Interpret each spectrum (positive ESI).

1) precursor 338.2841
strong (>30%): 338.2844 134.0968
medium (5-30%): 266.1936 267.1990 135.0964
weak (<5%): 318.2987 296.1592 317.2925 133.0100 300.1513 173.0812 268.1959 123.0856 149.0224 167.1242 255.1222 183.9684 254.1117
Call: Small ions: 134.0968 C9H12N+. Tentative formulas, best first: C24H36N+, score 0.09. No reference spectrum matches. It comes off at 404 s.

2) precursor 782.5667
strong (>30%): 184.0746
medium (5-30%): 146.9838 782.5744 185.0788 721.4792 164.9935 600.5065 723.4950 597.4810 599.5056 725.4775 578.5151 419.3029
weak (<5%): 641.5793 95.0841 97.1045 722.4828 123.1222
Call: Tentative composition C44H81NO8P+. It comes off at 430 s.

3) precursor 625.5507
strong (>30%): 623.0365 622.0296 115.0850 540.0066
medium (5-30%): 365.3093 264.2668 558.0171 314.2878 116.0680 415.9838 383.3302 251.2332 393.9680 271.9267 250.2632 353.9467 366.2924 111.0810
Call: Ion formula C37H73N2O5+; adduct and structure open. This scan alone may not settle the call. Much of the strong signal is not assigned to this ion. It comes off at 467 s.

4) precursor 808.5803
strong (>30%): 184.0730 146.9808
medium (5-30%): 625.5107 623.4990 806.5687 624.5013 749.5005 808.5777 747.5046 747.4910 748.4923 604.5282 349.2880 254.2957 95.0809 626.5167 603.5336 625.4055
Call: Likely the lipid PC 38:5 (C46H82NO8P, [M+H]+). It comes off at 413 s.
Annotated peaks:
  m/z 808.5777 C46H83NO8P+ (precursor)
  m/z 624.5013 C40H66NO4+
  m/z 623.4990 C34H72O7P+
  m/z 603.5336 C39H71O4+
  m/z 184.0730 C5H15NO4P+

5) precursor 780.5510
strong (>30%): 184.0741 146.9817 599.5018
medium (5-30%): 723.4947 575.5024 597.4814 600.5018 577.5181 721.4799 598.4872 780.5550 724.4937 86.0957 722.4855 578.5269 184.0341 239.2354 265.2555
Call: Tentative composition C42H80NNaO8P+. Likely class: Glycerophospholipids. It comes off at 407 s.
Annotated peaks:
  m/z 780.5550 C42H80NNaO8P+ (precursor)
  m/z 723.4947 C39H73NaO8P+ (loss of C3H7N)
  m/z 721.4799 C39H71NaO8P+ (loss of C3H9N)
  m/z 146.9817 C2H5NaO4P+
  m/z 86.0957 C5H12N+

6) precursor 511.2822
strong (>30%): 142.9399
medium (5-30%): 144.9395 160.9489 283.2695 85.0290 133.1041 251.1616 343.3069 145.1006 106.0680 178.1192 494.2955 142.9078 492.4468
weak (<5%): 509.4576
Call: Small ions: 145.1006 C11H13+, 85.0290 C4H5O2+. No confident formula. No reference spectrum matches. It comes off at 411 s.

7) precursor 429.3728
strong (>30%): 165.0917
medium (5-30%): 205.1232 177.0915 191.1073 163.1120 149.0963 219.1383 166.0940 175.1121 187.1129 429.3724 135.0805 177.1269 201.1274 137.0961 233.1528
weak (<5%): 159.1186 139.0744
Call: C29H49O2+; most likely C29H48O2 as [M+H]+. No structure assigned. Likely class: Prenol lipids. It comes off at 458 s.
Structure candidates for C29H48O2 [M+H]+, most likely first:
  C=C(C)CCCC(C)CCCC(C)CCCC1(C)CCc2c(C)c(O)c(C)c(C)c2O1 0.30
  C=C(C)C(CCC(C)CCCC(C)C)CCC1(C)CCc2c(C)c(O)c(C)c(C)c2O1 0.03
  something else 0.67
Annotated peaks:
  m/z 429.3724 C29H49O2+ (precursor)
  m/z 233.1528 C15H21O2+
  m/z 219.1383 C14H19O2+
  m/z 205.1232 C13H17O2+
  m/z 201.1274 C14H17O+
  m/z 191.1073 C12H15O2+
  m/z 187.1129 C13H15O+
  m/z 177.1269 C12H17O+
  m/z 177.0915 C11H13O2+
  m/z 175.1121 C12H15O+
  m/z 165.0917 C10H13O2+
  m/z 163.1120 C11H15O+
  m/z 149.0963 C10H13O+
  m/z 137.0961 C9H13O+
  m/z 135.0805 C9H11O+

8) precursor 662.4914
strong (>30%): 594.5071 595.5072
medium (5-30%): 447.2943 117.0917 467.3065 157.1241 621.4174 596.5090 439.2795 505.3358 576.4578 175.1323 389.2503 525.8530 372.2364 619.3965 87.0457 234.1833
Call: Small ions: 117.0917 C6H13O2+. No confident formula. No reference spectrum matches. It comes off at 463 s.

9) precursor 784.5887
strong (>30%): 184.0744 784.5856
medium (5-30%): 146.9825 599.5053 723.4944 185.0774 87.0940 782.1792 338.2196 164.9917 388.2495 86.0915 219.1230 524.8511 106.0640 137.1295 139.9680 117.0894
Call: C44H83NO8P+; most likely C44H82NO8P as [M+H]+. No structure assigned. Likely class: Glycerophospholipids. This scan alone may not settle the call. It comes off at 461 s.
Annotated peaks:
  m/z 784.5856 C44H83NO8P+ (precursor)
  m/z 599.5053 C39H67O4+
  m/z 388.2495 C23H34NO4+
  m/z 219.1230 C10H19O5+
  m/z 184.0744 C5H15NO4P+

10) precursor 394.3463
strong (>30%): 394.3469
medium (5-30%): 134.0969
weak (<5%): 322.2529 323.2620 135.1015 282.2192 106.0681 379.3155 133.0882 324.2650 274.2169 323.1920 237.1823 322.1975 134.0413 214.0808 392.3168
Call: C28H44N+; most likely C28H43N as [M+H]+. No structure assigned. Likely class: Benzene and substituted derivatives. This scan alone may not settle the call. It comes off at 443 s.
Structure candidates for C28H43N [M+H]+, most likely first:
  DODPA, CC(C)(C)CC(C)(C)c1ccc(Nc2ccc(C(C)(C)CC(C)(C)C)cc2)cc1 0.30
  CCCCCC(C)(C)c1ccc(Nc2ccc(C(C)(C)CCCCC)cc2)cc1 0.11
  CCC(C)(C)C(C)(C)c1ccc(Nc2ccc(C(C)(C)C(C)(C)CC)cc2)cc1 0.04
  something else 0.55
Annotated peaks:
  m/z 394.3469 C28H44N+ (precursor)
  m/z 323.2620 C23H33N+•
  m/z 322.2529 C23H32N+ (loss of C5H12)
  m/z 134.0969 C9H12N+

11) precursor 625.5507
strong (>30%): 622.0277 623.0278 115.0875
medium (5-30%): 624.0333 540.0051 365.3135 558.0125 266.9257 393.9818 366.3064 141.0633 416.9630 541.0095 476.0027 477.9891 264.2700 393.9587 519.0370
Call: Tentative composition C37H73N2O5+. Much of the strong signal is not assigned to this ion. It comes off at 450 s.

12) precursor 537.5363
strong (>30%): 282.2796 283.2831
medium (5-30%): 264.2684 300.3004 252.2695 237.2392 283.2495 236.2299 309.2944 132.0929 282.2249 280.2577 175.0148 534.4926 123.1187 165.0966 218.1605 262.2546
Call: Tentative composition C34H69N2O2+. It comes off at 452 s.
Structure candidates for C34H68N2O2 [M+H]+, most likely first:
  N-[2-(hexadecanoylamino)ethyl]hexadecanamide, CCCCCCCCCCCCCCCC(=O)NCCNC(=O)CCCCCCCCCCCCCCC 0.40
  something else 0.60
Annotated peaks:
  m/z 282.2796 C18H36NO+
  m/z 264.2684 C18H34N+
  m/z 252.2695 C17H34N+

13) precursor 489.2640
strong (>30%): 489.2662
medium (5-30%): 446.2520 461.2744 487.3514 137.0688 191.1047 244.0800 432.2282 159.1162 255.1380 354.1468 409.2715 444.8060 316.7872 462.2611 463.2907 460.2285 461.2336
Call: Tentative composition C32H33N4O+. This scan alone may not settle the call. It comes off at 438 s.

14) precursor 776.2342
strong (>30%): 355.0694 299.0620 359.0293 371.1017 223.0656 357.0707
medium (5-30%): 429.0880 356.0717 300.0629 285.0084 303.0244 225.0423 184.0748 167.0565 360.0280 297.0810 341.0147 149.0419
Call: Likely siloxane background ion. It comes off at 446 s.

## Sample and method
Organism: Mus musculus
Acquired on: impact
Study design: Fecal metabolomics of ApoE knockout mice kept under normal oxygen or hypoxia, with some animals also given antibiotics. The design tests how hypoxia and antibiotic treatment change the fecal metabolome.
This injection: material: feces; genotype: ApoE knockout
Study: ApoE-Knockout Mice Hypoxia Antibiotics
Tags: Fecal, Mouse, Hypoxia
